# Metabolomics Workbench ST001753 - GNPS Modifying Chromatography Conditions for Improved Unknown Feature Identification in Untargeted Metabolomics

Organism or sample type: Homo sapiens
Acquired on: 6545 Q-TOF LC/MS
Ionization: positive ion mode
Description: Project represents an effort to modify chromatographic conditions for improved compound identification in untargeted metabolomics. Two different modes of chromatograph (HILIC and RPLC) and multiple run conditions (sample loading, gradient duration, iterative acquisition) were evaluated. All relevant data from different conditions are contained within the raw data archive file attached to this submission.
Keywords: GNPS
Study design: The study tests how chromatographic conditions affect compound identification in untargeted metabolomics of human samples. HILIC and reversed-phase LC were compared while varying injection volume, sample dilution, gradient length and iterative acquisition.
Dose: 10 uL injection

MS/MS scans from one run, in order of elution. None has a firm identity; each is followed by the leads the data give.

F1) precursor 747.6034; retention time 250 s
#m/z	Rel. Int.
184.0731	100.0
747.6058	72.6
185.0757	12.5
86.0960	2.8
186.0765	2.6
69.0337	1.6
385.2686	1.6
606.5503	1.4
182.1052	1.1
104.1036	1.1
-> Formula candidates: C41H84N2O7P+ (score 0.08, explains 95%). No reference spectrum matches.

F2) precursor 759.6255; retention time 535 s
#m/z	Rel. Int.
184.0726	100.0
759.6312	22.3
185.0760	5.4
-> Tentatively the lipid SM 38:2;O2 (C43H85N2O6P, [M+H]+). The selected precursor is its M+2 isotope peak. (p = 0.70)

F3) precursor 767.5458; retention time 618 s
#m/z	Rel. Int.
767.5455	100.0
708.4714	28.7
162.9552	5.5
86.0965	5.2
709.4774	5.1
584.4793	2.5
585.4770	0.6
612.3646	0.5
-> Neutral losses: C3H9N to 708.4714. Fragments with one fitting formula: 86.0965 C5H12N+. Possible markers: 86.0965 (leucine or isoleucine immonium). Formula: undetermined. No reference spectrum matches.

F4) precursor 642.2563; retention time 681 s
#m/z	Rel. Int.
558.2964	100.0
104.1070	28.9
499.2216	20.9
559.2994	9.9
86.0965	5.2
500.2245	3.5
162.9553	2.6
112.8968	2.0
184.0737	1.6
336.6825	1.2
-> Fragments with one fitting formula: 104.1070 C5H14NO+, 86.0965 C5H12N+. Possible markers: 104.1070 (choline). Formula: undetermined. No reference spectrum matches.

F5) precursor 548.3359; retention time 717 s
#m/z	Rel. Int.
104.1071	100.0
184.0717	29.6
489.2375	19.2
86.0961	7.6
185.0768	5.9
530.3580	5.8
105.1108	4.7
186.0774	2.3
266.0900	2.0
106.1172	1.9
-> Fragments with one fitting formula: 104.1071 C5H14NO+, 86.0961 C5H12N+. Possible markers: 104.1071 (choline). Formula: undetermined. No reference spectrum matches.

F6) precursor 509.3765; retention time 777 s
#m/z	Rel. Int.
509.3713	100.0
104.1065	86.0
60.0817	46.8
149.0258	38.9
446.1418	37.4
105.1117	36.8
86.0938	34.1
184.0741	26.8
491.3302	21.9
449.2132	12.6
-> Fragments with one fitting formula: 104.1065 C5H14NO+, 60.0817 C3H10N+. Possible markers: 104.1065 (choline). Formula: undetermined. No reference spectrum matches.

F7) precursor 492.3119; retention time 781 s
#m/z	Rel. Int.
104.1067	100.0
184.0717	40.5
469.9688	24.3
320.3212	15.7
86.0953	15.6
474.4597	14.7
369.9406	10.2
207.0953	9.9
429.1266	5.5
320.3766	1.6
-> Fragments with one fitting formula: 104.1067 C5H14NO+, 86.0953 C5H12N+. Possible markers: 104.1067 (choline). Formula: undetermined. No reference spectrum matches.

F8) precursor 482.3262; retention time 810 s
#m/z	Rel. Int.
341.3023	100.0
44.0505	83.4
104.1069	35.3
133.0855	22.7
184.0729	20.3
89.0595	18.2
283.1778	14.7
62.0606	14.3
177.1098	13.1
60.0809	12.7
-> Fragments with one fitting formula: 104.1069 C5H14NO+, 89.0595 C4H9O2+, 62.0606 C2H8NO+, 60.0809 C3H10N+, 44.0505 C2H6N+. Possible markers: 104.1069 (choline), 89.0595 (polyethylene glycol unit). Formula: undetermined. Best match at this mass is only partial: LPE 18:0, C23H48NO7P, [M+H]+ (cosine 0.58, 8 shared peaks).

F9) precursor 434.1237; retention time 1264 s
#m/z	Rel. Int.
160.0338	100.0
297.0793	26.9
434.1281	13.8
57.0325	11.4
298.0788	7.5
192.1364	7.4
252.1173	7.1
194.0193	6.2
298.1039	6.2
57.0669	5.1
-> Fragments with one fitting formula: 57.0325 C3H5O+. Formula candidates: C19H25NNaO7S+ (score 0.24, explains 88%). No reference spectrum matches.

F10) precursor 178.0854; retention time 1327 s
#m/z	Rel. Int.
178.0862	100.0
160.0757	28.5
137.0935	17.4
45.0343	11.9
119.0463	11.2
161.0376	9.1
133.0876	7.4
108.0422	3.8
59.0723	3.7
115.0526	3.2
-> Likely formula C10H11NO2 ([M+H]+, ion C10H12NO2+).

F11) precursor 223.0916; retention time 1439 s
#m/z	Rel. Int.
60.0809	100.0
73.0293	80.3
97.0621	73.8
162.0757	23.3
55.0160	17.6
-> Fragments with one fitting formula: 73.0293 C3H5O2+, 60.0809 C3H10N+. Formula: undetermined. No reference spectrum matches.

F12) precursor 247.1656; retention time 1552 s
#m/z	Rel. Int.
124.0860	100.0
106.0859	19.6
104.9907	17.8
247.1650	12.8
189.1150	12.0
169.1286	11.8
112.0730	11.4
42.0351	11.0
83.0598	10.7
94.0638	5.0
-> Best ion formula, uncertain: C12H19N6+. This ion alone may not settle the call. (p = 0.69).
Assigned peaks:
- m/z 247.1650 precursor
- m/z 124.0860 C6H10N3+
- m/z 83.0598 C4H7N2+

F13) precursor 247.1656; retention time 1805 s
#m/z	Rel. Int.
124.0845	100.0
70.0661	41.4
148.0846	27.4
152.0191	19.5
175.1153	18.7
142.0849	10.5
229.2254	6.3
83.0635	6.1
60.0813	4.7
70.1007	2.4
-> Best ion formula, uncertain: C12H19N6+. This ion alone may not settle the call. Much of the strong signal is not assigned to this ion.

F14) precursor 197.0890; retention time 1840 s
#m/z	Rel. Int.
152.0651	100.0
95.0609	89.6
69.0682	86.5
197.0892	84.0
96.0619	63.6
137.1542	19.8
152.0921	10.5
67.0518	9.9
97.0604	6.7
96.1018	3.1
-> Best ion formula, uncertain: C7H14N2NaO3+. A better scan would help confirm this. Much of the strong signal is not assigned to this ion.

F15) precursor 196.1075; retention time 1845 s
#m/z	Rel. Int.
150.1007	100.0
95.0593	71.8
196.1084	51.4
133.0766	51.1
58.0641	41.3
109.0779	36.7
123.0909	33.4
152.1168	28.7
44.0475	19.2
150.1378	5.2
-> Best ion formula, uncertain: C9H14N3O2+. This spectrum alone may not be enough to confirm it. (p = 0.84).
Assigned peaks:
- m/z 196.1084 precursor
- m/z 133.0766 C8H9N2+
- m/z 123.0909 C7H11N2+
- m/z 95.0593 C5H7N2+
- m/z 58.0641 C3H8N+

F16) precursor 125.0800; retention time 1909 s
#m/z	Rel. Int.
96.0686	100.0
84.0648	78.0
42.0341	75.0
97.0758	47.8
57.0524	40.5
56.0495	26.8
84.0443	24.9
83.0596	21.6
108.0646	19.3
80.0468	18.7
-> Fragments with one fitting formula: 97.0758 C5H9N2+, 56.0495 C3H6N+, 42.0341 C2H4N+. Formula: undetermined. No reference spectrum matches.

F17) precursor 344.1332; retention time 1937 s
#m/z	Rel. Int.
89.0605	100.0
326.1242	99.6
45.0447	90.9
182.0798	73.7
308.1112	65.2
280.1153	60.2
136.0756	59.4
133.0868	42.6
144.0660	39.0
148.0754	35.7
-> Tentatively N-Fructosyl tyrosine, O=C(O)C(Cc1ccc(O)cc1)NCC1(O)OC(CO)C(O)C1O or a related isomer (C15H21NO8, [M+H]+). Likely class: Carboxylic acids and derivatives. (p = 0.54).
Assigned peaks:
- m/z 326.1242 C15H20NO7+
- m/z 308.1112 C15H18NO6+
- m/z 182.0798 C9H12NO3+
- m/z 148.0754 C9H10NO+
- m/z 144.0660 C6H10NO3+
- m/z 136.0756 C8H10NO+
- m/z 133.0868 C6H13O3+
- m/z 89.0605 C4H9O2+
Possible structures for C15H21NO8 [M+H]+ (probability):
- N-Fructosyl tyrosine, O=C(O)C(Cc1ccc(O)cc1)NCC1(O)OC(CO)C(O)C1O: 6%
- N-(1-deoxy-fructopyranos-1-yl)-tyrosine betaine, O=C(O)C(Cc1ccc(O)cc1)NCC1(O)OCC(O)C(O)C1O: 4%
- other: 90%

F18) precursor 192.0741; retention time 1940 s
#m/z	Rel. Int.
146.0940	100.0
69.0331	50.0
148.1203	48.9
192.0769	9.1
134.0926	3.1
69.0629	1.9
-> Composition C7H11N3NaO2+; not identified further. This ion alone may not settle the call. Much of the strong signal is not assigned to this ion.

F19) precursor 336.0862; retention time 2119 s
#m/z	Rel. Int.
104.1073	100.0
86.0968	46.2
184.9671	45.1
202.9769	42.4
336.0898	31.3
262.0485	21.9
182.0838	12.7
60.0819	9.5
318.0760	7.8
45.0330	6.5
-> Fragments with one fitting formula: 104.1073 C5H14NO+, 86.0968 C5H12N+, 45.0330 C2H5O+. Possible markers: 104.1073 (choline), 86.0968 (leucine or isoleucine immonium). Formula: undetermined. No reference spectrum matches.

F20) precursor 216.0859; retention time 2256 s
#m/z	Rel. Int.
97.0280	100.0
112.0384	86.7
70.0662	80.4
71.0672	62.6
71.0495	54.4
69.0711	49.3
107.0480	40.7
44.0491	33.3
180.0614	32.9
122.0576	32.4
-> Likely formula C9H13NO5 ([M+H]+, ion C9H14NO5+). (p = 0.84).
Assigned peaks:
- m/z 112.0384 C5H6NO2+
- m/z 107.0480 C7H7O+
- m/z 97.0280 C5H5O2+
- m/z 71.0495 C4H7O+
- m/z 70.0662 C4H8N+
- m/z 44.0491 C2H6N+
Possible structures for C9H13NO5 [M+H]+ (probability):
- Succinyl-L-proline, O=C(O)CCC(=O)N1CCCC1C(=O)O: 6%
- CCOC(=O)N1CCC(=O)C(C(=O)O)C1 (in silico): 4%
- other: 90%

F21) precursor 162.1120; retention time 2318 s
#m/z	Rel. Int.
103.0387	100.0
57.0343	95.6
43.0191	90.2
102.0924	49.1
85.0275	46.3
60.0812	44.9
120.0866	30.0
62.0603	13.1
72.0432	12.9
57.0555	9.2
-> Neutral losses: C3H9N to 103.0387. Fragments with one fitting formula: 103.0387 C4H7O3+, 102.0924 C5H12NO+, 62.0603 C2H8NO+, 60.0812 C3H10N+, 57.0343 C3H5O+. Formula: undetermined. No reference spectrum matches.

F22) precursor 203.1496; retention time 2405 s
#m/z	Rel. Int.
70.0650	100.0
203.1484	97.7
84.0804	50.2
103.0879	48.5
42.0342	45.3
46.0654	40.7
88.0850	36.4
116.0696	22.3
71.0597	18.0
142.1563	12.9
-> Fragments with one fitting formula: 116.0696 C5H10NO2+, 84.0804 C5H10N+, 71.0597 C3H7N2+, 70.0650 C4H8N+, 46.0654 C2H8N+, 42.0342 C2H4N+. Possible markers: 84.0804 (lysine or pipecolate immonium), 70.0650 (proline immonium). Formula: undetermined. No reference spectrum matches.

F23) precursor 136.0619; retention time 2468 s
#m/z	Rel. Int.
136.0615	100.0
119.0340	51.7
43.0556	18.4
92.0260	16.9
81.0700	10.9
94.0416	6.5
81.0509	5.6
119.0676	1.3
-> Best ion formula, uncertain: C5H6N5+. This spectrum alone may not be enough to confirm it.

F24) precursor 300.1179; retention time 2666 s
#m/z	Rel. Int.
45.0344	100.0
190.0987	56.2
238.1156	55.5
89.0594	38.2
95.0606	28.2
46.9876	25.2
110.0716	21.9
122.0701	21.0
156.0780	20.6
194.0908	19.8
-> Formula candidates: C12H18N3O6+ (score 0.75, explains 65%). If right, neutral C12H17N3O6, [M+H]+. Assuming C12H18N3O6+: main product ions: 122.0701 C6H8N3+, 110.0716 C5H8N3+, 95.0606 C5H7N2+, 89.0594 C4H9O2+, 45.0344 C2H5O+. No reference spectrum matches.

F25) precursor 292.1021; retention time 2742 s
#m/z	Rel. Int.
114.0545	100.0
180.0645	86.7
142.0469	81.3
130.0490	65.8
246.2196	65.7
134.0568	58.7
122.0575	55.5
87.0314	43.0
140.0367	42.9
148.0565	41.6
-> Best ion formula, uncertain: C11H18NO8+. (p = 0.82).
Assigned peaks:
- m/z 180.0645 C9H10NO3+
- m/z 130.0490 C5H8NO3+
- m/z 114.0545 C5H8NO2+

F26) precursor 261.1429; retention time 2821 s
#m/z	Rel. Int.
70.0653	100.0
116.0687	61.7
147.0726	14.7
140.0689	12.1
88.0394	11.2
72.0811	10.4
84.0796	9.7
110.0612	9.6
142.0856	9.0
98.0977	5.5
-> Best ion formula, uncertain: C11H21N2O5+. Likely class: Carboxylic acids and derivatives. A better scan would help confirm this. (p = 0.73).
Assigned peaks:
- m/z 142.0856 C7H12NO2+
- m/z 88.0394 C3H6NO2+
- m/z 84.0796 C5H10N+
- m/z 72.0811 C4H10N+
- m/z 70.0653 C4H8N+

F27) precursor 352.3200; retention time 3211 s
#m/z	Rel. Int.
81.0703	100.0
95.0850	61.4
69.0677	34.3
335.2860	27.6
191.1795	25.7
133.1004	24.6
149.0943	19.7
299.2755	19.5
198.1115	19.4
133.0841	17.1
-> Best ion formula, uncertain: C22H42NO2+.

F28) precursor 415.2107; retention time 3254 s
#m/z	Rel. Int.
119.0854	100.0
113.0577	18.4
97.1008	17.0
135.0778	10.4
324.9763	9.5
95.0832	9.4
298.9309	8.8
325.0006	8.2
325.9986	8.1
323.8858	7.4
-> Best ion formula, uncertain: C24H31O6+. (p = 0.57).
Assigned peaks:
- m/z 119.0854 C9H11+
- m/z 97.1008 C7H13+
Possible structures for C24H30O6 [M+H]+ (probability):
- CCc1ccc(C2OC3COC(c4ccc(CC)cc4)OC3C(C(O)CO)O2)cc1: 14%
- Dimethyldibenzylidene sorbitol, Cc1ccc(C2OC3COC(c4ccc(C)c(C)c4)OC3C(C(O)CO)O2)cc1C: 11%
- other: 75%

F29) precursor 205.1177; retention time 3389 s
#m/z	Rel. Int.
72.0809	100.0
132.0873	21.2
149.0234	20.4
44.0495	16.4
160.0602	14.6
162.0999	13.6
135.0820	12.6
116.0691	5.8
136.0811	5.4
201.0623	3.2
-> Likely formula C8H16N2O4 ([M+H]+, ion C8H17N2O4+). (p = 0.72).
Assigned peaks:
- m/z 160.0602 C6H10NO4+
- m/z 72.0809 C4H10N+
- m/z 44.0495 C2H6N+

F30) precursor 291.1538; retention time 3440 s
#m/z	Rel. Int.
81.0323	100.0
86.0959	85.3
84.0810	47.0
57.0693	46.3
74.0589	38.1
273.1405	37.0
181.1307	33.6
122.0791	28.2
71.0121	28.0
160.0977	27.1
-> Best ion formula, uncertain: C12H23N2O6+. This ion alone may not settle the call. (p = 0.72).
Assigned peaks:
- m/z 160.0977 C7H14NO3+
- m/z 86.0959 C5H12N+
- m/z 84.0810 C5H10N+
- m/z 81.0323 C5H5O+
- m/z 74.0589 C3H8NO+
- m/z 71.0121 C3H3O2+
- m/z 57.0693 C4H9+

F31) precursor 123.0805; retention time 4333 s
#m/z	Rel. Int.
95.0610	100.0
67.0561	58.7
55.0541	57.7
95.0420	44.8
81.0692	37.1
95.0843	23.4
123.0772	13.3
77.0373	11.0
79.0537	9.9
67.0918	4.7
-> Best ion formula, uncertain: C8H11O+. Much of the strong signal is not assigned to this ion.

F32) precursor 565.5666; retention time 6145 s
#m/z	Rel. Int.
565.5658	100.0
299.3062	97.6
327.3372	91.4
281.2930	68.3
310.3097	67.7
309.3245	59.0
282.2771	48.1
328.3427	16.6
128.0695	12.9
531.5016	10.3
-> Tentatively N-[2-(hexadecanoylamino)ethyl]octadecanamide, CCCCCCCCCCCCCCCCCC(=O)NCCNC(=O)CCCCCCCCCCCCCCC or a related isomer (C36H72N2O2, [M+H]+). (p = 0.57).
Assigned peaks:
- m/z 565.5658 precursor
- m/z 327.3372 C20H43N2O+
- m/z 310.3097 C20H40NO+
- m/z 309.3245 C20H41N2+
- m/z 299.3062 C18H39N2O+
- m/z 282.2771 C18H36NO+
- m/z 281.2930 C18H37N2+
- m/z 128.0695 C6H10NO2+
Possible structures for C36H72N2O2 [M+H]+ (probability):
- N-[2-(hexadecanoylamino)ethyl]octadecanamide, CCCCCCCCCCCCCCCCCC(=O)NCCNC(=O)CCCCCCCCCCCCCCC: 57%
- other: 43%

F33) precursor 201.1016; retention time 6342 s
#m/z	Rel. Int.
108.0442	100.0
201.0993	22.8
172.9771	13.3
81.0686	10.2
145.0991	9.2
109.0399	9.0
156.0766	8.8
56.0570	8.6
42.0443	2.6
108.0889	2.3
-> Formula candidates: C12H13N2O+ (score 0.51, explains 39%). If right, neutral C12H12N2O, [M+H]+. Assuming C12H13N2O+: peaks explained: 109.0399 C5H5N2O+, 108.0442 C6H6NO+. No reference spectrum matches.

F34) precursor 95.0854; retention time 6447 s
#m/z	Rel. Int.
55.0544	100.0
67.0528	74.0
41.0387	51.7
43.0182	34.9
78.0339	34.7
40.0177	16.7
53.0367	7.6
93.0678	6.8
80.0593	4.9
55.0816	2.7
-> Composition C7H11+; not identified further. A better scan would help confirm this.

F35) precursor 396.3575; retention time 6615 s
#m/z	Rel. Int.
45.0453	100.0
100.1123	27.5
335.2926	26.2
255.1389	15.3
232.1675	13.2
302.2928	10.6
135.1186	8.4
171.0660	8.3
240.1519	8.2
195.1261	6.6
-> Fragments with one fitting formula: 100.1123 C6H14N+. Formula candidates: C23H46N3O2+ (score 0.35, explains 59%). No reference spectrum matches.
